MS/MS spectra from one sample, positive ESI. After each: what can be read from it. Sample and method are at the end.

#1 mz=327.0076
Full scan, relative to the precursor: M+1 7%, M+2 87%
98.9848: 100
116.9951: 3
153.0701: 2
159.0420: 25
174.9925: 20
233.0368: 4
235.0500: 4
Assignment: Best ion formula, uncertain: C9H19Cl3O4P+. Elutes at 19.1 min. CE 27.5.

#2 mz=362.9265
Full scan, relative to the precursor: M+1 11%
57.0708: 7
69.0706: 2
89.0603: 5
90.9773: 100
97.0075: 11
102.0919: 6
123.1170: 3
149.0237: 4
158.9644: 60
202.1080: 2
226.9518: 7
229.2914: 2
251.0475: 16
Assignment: Probably not a sample metabolite as such: salt cluster ion, C5H5O10Na6+. (p = 0.94). Elutes at 19.2 min. CE 27.5.

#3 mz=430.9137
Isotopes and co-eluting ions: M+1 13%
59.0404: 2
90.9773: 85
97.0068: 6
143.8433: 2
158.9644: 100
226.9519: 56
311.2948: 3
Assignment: Probably not a sample metabolite as such: salt cluster ion, C6H6O12Na7+. (p = 0.84). Elutes at 19.2 min. CE 27.5.

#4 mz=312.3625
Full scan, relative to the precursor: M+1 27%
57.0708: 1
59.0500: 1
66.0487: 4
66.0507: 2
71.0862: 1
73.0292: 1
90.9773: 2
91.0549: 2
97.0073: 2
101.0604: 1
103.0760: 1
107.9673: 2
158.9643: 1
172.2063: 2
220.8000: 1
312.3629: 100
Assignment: Best ion formula, uncertain: C21H46N+. A better scan would help confirm this. Elutes at 19.2 min. CE 27.5.

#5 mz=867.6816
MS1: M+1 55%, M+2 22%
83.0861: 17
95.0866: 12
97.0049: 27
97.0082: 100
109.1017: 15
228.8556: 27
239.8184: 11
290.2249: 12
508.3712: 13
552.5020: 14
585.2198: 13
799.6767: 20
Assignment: The ion is C53H96KO6+. Another ion of the same compound would help confirm this. Elutes at 19.2 min. CE 27.5.

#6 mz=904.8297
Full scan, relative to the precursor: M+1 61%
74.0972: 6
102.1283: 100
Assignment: Best ion formula, uncertain: C57H110NO6+. (p = 0.86). Elutes at 19.2 min. CE 27.5.

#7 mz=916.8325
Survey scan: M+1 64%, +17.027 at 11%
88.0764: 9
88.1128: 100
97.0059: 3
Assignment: Best ion formula, uncertain: C58H110NO6+. (p = 0.64). Elutes at 19.2 min. CE 27.5.

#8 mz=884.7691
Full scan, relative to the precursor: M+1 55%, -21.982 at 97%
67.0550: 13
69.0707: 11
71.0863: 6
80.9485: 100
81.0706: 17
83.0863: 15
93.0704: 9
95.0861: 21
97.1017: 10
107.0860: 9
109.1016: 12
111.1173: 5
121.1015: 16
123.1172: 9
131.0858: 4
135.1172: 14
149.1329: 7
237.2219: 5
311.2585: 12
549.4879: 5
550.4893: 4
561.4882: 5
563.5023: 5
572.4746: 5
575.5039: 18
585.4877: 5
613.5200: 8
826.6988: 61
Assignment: Best ion formula, uncertain: C56H102NO6+. (p = 0.86). Elutes at 19.2 min. CE 27.5.
Fragment ions: 67.0550 C5H7+; 69.0707 C5H9+; 71.0863 C5H11+; 81.0706 C6H9+; 83.0863 C6H11+; 93.0704 C7H9+; 95.0861 C7H11+; 97.1017 C7H13+; 107.0860 C8H11+; 109.1016 C8H13+; 111.1173 C8H15+; 121.1015 C9H13+; 123.1172 C9H15+; 131.0858 C10H11+; 135.1172 C10H15+; 149.1329 C11H17+; 237.2219 C16H29O+; 311.2585 C19H35O3+; 549.4879 C35H65O4+; 561.4882 C36H65O4+; 575.5039 C37H67O4+; 585.4877 C38H65O4+; 613.5200 C40H69O4+; 826.6988 C52H92NO6+ (C4H10 lost)

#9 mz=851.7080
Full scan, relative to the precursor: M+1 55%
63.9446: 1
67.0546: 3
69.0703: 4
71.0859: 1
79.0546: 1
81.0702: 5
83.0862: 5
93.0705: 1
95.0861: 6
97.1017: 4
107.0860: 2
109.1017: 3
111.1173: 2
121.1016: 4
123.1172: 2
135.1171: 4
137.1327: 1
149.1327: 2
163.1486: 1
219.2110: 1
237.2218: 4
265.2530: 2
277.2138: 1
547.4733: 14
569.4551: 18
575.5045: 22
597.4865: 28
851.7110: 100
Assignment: Ion C53H96NaO6+, likely [M+Na]+ of C53H96O6; structure open. Likely class: Glycerolipids. (p = 0.89). Elutes at 19.2 min. CE 27.5.
Fragment ions: 67.0546 C5H7+; 69.0703 C5H9+; 81.0702 C6H9+; 83.0862 C6H11+; 95.0861 C7H11+; 97.1017 C7H13+; 107.0860 C8H11+; 109.1017 C8H13+; 111.1173 C8H15+; 121.1016 C9H13+; 123.1172 C9H15+; 135.1171 C10H15+; 137.1327 C10H17+; 149.1327 C11H17+; 219.2110 C16H27+; 237.2218 C16H29O+; 265.2530 C18H33O+; 569.4551 C35H62NaO4+; 597.4865 C37H66NaO4+; 851.7110 precursor

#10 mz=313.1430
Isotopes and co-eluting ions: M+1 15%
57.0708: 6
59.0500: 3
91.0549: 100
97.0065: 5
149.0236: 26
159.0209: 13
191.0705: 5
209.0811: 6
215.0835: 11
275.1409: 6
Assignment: [M+H]+ of C19H20O4; probably Benzyl butyl phthalate, CCCCOC(=O)c1ccccc1C(=O)OCc1ccccc1 or a near isomer. Likely class: Benzene and substituted derivatives. (p = 0.83). Elutes at 19.3 min. CE 27.5.
Fragment ions: 57.0708 C4H9+; 91.0549 C7H7+; 149.0236 C8H5O3+; 191.0705 C11H11O3+; 209.0811 C11H13O4+
Possible structures for C19H20O4 [M+H]+ (probability): Benzyl butyl phthalate, CCCCOC(=O)c1ccccc1C(=O)OCc1ccccc1 (83%); none of these (17%)

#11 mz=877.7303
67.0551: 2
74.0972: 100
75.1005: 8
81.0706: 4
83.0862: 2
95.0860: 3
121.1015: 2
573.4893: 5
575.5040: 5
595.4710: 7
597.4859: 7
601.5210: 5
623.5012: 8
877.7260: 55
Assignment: The ion is C55H98NaO6+. A better scan would help confirm this. Much of the strong signal is not assigned to this ion. The spectrum may be mixed. Elutes at 19.3 min. CE 27.5.

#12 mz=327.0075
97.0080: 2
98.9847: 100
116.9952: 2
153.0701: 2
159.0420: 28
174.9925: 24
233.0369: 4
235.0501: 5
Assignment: Best ion formula, uncertain: C9H19Cl3O4P+. Elutes at 19.3 min. CE 27.5.

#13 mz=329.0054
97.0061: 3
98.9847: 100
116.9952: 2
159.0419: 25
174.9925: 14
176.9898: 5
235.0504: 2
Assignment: Best ion formula, uncertain: C9H19Cl3O4P+. The selected precursor is its M+2 isotope peak. Elutes at 19.3 min. CE 27.5.

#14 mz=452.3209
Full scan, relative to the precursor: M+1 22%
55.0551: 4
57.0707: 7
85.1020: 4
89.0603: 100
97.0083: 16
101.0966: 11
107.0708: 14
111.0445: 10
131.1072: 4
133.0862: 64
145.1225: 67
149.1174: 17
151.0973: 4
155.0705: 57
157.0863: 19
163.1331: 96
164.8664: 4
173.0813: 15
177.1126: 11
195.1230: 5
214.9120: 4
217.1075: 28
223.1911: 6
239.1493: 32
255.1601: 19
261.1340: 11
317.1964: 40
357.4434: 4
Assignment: [M+NH4]+ of C22H42O8, probably Bis[2-(2-butoxyethoxy)ethyl] hexandioate, CCCCOCCOCCOC(=O)CCCCC(=O)OCCOCCOCCCC. (p = 0.72). Elutes at 19.3 min. CE 27.5.
Fragment ions: 57.0707 C4H9+; 89.0603 C4H9O2+; 101.0966 C6H13O+; 107.0708 C4H11O3+; 111.0445 C6H7O2+; 133.0862 C6H13O3+; 145.1225 C8H17O2+; 149.1174 C7H17O3+; 151.0973 C6H15O4+; 155.0705 C8H11O3+; 157.0863 C8H13O3+; 163.1331 C8H19O3+; 173.0813 C8H13O4+; 177.1126 C8H17O4+; 195.1230 C8H19O5+; 217.1075 C10H17O5+; 239.1493 C10H23O6+
Possible structures for C22H42O8 [M+NH4]+ (probability): Bis[2-(2-butoxyethoxy)ethyl] hexandioate, CCCCOCCOCCOC(=O)CCCCC(=O)OCCOCCOCCCC (72%); none of these (28%)

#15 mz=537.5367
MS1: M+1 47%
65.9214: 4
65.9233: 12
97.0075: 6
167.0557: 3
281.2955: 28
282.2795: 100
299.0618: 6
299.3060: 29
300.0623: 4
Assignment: Best ion formula, uncertain: C34H69N2O2+. This spectrum alone may not be enough to confirm it. (p = 0.77). Elutes at 19.3 min. CE 27.5.
Fragment ions: 281.2955 C18H37N2+; 282.2795 C18H36NO+; 299.3060 C18H39N2O+
Possible structures for C34H68N2O2 [M+H]+ (probability): N-[2-(hexadecanoylamino)ethyl]hexadecanamide, CCCCCCCCCCCCCCCC(=O)NCCNC(=O)CCCCCCCCCCCCCCC (48%); none of these (52%)

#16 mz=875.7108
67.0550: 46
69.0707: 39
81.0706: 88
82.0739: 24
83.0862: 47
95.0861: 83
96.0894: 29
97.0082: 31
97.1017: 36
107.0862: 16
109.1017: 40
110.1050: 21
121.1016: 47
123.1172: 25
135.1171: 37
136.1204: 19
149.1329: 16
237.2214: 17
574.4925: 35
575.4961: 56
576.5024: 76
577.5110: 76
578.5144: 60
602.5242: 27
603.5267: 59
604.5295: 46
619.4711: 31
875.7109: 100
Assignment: Ion C55H96NaO6+, likely [M+Na]+ of C55H96O6; structure open. Likely class: Glycerolipids. A better scan would help confirm this. (p = 0.83) The spectrum may be mixed. Elutes at 19.3 min. CE 27.5.
Fragment ions: 67.0550 C5H7+; 69.0707 C5H9+; 81.0706 C6H9+; 83.0862 C6H11+; 95.0861 C7H11+; 97.1017 C7H13+; 107.0862 C8H11+; 109.1017 C8H13+; 121.1016 C9H13+; 123.1172 C9H15+; 135.1171 C10H15+; 149.1329 C11H17+; 237.2214 C16H29O+; 619.4711 C39H64NaO4+; 875.7109 precursor

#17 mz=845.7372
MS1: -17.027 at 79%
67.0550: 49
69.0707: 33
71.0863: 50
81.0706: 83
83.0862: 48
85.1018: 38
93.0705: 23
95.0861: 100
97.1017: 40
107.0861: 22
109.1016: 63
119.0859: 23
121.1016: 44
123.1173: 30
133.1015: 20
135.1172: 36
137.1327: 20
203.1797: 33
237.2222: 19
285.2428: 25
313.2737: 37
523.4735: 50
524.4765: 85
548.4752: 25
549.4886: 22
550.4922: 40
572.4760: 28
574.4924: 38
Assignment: Low-mass fragments fit 137.1327 C10H17+, 135.1172 C10H15+, 133.1015 C10H13+, 123.1173 C9H15+, 121.1016 C9H13+, 119.0859 C9H11+, 109.1016 C8H13+, 107.0861 C8H11+, 97.1017 C7H13+, 95.0861 C7H11+, 93.0705 C7H9+, 85.1018 C6H13+, 83.0862 C6H11+, 81.0706 C6H9+, 71.0863 C5H11+, 69.0707 C5H9+, 67.0550 C5H7+. Elutes at 19.3 min. CE 27.5.

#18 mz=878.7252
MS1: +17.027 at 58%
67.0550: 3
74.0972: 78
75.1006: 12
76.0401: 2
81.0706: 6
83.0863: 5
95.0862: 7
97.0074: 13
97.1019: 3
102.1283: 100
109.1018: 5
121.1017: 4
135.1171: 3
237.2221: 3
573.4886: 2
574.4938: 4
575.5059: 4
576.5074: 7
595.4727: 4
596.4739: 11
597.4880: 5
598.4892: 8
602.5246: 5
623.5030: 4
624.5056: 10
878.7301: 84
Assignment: Best ion formula, uncertain: C55H98NaO6+. The selected precursor is its M+1 isotope peak. Elutes at 19.3 min. CE 27.5.

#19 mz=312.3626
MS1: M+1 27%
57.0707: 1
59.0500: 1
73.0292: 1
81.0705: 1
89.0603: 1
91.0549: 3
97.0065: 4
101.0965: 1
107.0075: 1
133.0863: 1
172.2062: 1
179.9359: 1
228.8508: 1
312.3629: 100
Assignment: Best ion formula, uncertain: C21H46N+. A better scan would help confirm this. Elutes at 19.4 min. CE 27.5.

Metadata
Species: Homo sapiens
Mass spectrometer: Thermo Q Exactive Orbitrap
Preparation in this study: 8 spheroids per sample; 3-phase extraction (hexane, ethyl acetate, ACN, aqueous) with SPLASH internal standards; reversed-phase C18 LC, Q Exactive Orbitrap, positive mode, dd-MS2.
Run details: method: hexane phase; reversed phase C18; positive mode; extract: hexane phase; time: day 12; material: Adipocyte spheroids; treatment: adipogenic differentiation cocktail; strain: TERT-hWA
Project: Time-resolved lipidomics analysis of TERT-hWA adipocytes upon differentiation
